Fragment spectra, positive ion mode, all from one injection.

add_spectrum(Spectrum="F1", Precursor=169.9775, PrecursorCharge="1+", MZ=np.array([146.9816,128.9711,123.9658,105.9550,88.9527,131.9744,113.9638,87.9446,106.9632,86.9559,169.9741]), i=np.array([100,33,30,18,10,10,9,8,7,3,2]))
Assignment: Reads as inorganic or metal-containing ion. Estimated probability 0.80. Eluted at 1.2 min.

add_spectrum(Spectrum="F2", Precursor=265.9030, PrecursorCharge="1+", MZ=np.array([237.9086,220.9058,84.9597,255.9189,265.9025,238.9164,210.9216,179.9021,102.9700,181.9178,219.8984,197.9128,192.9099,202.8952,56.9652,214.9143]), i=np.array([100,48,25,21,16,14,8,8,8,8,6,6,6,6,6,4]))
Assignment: Reads as inorganic or metal-containing ion. Estimated probability 0.80. Eluted at 1.3 min.

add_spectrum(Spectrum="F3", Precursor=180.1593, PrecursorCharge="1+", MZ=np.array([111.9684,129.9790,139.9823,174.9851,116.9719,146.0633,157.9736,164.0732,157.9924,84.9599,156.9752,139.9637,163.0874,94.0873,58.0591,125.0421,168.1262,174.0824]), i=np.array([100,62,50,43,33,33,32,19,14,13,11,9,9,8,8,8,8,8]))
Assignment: Reads as inorganic or metal-containing ion. Estimated probability 0.80. Eluted at 1.3 min.

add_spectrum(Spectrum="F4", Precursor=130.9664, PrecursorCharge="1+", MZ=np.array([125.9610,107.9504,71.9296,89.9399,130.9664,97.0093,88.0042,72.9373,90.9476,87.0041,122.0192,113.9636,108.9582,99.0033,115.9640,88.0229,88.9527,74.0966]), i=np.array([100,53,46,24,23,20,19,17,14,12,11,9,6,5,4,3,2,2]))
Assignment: Likely iron adduct ion: FeC2H5NO2+. Estimated probability 0.97. Eluted at 1.2 min.

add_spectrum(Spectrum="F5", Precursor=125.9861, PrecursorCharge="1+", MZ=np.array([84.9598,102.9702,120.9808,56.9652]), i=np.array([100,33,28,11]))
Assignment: Likely calcium adduct ion: CaC3H4NO2+. Estimated probability 0.65. Eluted at 1.3 min.

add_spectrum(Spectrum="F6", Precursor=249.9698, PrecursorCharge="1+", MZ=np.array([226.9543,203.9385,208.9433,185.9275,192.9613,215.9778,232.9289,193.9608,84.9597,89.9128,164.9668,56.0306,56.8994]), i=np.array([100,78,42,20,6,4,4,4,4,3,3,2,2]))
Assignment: Reads as inorganic or metal-containing ion. Estimated probability 0.80. Eluted at 1.2 min.

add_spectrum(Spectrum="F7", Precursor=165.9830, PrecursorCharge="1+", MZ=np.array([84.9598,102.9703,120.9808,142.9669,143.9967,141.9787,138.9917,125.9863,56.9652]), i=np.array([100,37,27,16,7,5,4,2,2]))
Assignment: Reads as inorganic or metal-containing ion. Estimated probability 0.80. Eluted at 1.3 min.

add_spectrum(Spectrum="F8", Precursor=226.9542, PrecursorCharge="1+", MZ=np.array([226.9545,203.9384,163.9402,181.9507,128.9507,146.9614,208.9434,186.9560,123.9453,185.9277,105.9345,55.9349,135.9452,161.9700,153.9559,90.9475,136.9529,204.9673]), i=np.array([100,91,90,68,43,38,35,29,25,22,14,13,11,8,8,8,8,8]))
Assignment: Reads as inorganic or metal-containing ion. Estimated probability 0.80. Eluted at 1.3 min.

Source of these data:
Sample origin: Homo sapiens
Mass spectrometer: Q Exactive
Preparation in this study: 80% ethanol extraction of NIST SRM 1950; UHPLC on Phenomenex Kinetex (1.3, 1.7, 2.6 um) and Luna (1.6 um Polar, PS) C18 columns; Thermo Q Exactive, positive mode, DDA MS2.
Dose: dilution factor 125
Method: Luna 1.6 um C18 PS
Material: serum (NIST SRM 1950)
Extract: 80% ethanol
Data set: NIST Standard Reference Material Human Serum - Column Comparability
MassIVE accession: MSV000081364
